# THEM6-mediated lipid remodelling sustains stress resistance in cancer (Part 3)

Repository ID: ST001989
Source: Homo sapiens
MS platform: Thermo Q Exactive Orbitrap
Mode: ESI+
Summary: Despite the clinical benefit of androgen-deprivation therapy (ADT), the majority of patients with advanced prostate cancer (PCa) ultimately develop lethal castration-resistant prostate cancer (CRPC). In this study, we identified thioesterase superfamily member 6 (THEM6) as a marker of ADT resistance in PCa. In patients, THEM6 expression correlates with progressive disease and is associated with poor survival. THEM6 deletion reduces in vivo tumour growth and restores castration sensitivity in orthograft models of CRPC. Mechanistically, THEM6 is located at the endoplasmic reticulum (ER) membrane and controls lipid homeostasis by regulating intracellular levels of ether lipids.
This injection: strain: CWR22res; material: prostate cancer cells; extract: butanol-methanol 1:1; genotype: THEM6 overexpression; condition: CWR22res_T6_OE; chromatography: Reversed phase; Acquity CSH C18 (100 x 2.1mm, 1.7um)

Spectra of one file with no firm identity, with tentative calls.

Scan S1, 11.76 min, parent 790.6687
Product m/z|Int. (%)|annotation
184.073|100|C5H15NO4P+
258.466|10|
116.822|9|
118.629|9|
69.290|9|
55.433|8|
84.309|8|
57.450|7|
Annotation: Likely the lipid PC O-37:0 (C45H92NO7P, [M+H]+). This scan alone may not settle the call.

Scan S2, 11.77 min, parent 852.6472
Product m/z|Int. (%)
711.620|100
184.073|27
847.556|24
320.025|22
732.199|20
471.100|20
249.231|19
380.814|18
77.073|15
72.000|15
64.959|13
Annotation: Best ion formula, uncertain: C49H91NO8P+.

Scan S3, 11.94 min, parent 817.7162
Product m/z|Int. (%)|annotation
184.073|100|C5H15NO4P+
534.703|4|
362.538|4|
302.100|4|
Annotation: Lipid SM 42:0;O2 (C47H97N2O6P, [M+H]+); chains and positions are not fixed.
